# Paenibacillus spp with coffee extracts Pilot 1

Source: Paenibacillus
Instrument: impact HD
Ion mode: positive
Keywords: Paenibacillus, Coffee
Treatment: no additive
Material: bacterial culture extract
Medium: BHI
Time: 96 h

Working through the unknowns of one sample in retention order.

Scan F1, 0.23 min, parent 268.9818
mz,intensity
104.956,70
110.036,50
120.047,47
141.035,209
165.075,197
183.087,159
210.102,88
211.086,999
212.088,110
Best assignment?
Reads as inorganic or metal-containing ion. This scan alone may not settle the call. Confidence 0.78.

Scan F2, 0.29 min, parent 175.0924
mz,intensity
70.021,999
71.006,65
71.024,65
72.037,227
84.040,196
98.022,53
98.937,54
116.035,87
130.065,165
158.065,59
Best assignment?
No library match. No formula scored well.

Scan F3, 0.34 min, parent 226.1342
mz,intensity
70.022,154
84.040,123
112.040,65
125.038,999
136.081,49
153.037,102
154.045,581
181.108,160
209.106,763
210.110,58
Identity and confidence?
Tentative composition C14H16N3+. This scan alone may not settle the call.

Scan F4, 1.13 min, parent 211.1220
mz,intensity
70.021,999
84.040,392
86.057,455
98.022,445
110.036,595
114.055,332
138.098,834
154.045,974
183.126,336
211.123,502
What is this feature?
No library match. No formula scored well. Precursor loses CO to 183.126.

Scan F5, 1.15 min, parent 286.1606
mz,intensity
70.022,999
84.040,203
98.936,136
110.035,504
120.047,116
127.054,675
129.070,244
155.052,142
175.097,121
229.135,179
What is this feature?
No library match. No formula scored well. By mass alone: 129.070 C10H9+, 127.054 C10H7+.

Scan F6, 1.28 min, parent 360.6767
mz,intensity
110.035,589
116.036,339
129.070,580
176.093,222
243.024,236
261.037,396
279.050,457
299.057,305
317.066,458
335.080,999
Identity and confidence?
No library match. No formula scored well. By mass alone: 129.070 C10H9+.

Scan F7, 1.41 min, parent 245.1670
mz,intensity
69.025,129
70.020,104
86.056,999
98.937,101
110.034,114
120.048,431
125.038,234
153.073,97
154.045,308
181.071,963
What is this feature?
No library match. No formula scored well.

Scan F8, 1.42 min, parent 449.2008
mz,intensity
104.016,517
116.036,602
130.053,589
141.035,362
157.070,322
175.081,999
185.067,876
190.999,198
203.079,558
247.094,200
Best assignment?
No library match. No formula scored well.

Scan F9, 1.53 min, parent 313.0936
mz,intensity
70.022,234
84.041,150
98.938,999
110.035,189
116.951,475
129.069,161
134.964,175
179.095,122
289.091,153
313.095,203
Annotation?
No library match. No formula scored well. By mass alone: 129.069 C10H9+.

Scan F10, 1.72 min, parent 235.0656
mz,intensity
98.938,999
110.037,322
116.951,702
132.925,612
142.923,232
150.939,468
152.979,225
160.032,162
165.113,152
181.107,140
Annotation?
Reads as inorganic or metal-containing ion. This scan alone may not settle the call. Confidence 0.78.

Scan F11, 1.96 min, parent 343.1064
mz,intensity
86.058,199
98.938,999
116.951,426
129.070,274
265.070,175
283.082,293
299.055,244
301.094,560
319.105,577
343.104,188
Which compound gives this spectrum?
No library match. No formula scored well. Precursor loses C2H2O to 301.094. By mass alone: 129.070 C10H9+.

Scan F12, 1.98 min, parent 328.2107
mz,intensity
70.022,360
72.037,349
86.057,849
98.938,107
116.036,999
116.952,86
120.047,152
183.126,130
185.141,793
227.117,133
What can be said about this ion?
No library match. No formula scored well.

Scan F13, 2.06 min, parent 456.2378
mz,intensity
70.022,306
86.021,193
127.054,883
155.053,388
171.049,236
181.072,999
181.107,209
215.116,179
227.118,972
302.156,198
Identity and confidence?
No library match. No formula scored well. By mass alone: 127.054 C10H7+.

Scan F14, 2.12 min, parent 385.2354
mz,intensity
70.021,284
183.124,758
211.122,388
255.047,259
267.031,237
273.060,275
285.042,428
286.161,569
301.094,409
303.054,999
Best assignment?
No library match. No formula scored well.

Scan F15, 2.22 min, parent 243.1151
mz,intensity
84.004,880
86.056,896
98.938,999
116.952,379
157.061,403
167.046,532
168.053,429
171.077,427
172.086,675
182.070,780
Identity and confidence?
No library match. No formula scored well.

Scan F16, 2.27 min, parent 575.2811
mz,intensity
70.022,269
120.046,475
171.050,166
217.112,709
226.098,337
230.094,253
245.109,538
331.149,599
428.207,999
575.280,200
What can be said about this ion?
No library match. No formula scored well.

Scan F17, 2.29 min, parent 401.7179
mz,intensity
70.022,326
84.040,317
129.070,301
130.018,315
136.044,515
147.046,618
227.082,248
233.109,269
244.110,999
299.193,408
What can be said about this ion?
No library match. No formula scored well. By mass alone: 129.070 C10H9+.

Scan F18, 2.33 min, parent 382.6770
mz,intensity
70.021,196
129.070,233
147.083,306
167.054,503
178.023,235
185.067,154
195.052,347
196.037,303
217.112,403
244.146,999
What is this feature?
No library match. No formula scored well. By mass alone: 129.070 C10H9+.

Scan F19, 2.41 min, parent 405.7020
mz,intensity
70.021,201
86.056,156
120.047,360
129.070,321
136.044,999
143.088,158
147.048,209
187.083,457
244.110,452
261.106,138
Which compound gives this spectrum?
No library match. No formula scored well. By mass alone: 129.070 C10H9+.

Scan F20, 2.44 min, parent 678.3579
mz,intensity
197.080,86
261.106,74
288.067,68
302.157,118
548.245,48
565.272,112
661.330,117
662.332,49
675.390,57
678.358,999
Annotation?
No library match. No formula scored well. Precursor loses NH3 to 661.330.

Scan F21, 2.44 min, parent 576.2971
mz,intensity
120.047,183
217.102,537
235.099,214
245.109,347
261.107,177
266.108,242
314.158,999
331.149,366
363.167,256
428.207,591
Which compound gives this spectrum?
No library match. No formula scored well.

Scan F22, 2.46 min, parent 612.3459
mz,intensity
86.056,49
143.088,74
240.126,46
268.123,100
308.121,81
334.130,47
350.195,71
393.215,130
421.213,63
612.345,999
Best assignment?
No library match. No formula scored well.

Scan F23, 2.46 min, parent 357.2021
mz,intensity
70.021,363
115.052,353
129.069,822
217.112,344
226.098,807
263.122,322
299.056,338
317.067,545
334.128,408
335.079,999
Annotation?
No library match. No formula scored well. By mass alone: 129.069 C10H9+.

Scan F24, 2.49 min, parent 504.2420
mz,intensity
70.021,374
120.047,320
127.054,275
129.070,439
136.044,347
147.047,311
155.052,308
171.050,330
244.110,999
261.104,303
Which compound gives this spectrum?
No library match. No formula scored well. By mass alone: 129.070 C10H9+, 127.054 C10H7+.

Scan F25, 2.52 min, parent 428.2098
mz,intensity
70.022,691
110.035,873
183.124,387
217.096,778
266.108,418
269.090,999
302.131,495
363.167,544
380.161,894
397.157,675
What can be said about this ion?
Probably not a sample metabolite as such: calcium adduct ion, CaC17H39NO6Cl+. Confidence 0.59.

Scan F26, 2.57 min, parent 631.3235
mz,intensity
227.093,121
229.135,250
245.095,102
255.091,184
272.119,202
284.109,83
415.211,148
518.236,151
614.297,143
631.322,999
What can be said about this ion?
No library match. No formula scored well. Precursor loses NH3 to 614.297.

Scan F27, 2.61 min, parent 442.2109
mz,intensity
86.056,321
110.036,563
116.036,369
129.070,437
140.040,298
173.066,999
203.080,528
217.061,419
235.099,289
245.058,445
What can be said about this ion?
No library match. No formula scored well. By mass alone: 129.070 C10H9+.

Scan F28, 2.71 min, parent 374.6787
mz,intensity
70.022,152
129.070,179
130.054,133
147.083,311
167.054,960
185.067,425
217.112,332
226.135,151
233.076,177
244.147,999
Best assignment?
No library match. No formula scored well. By mass alone: 129.070 C10H9+.

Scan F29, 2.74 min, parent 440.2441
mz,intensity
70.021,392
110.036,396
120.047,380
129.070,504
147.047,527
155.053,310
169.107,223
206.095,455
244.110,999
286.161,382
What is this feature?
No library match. No formula scored well. By mass alone: 129.070 C10H9+.

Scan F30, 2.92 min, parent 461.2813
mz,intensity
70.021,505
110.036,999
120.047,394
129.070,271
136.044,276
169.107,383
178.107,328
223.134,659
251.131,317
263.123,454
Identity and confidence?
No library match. No formula scored well. By mass alone: 129.070 C10H9+.

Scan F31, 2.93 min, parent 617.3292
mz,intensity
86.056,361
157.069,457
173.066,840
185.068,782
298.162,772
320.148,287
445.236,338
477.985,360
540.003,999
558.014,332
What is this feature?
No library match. No formula scored well.

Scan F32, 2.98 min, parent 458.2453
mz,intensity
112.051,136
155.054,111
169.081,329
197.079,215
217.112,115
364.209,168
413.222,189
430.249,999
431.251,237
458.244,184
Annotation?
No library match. No formula scored well. Precursor loses CO to 430.249, CH3NO to 413.222.

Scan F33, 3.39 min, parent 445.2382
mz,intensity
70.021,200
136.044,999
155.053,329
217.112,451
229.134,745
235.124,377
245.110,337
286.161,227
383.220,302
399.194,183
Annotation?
Probably not a sample metabolite as such: magnesium adduct ion, MgC17H38N2O8Na+. Confidence 0.53.

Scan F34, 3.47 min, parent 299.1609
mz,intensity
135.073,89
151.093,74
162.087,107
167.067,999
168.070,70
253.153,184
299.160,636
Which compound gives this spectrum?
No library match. Ranked ion formulas (unconfirmed): C14H23N2O5+ 0.37.
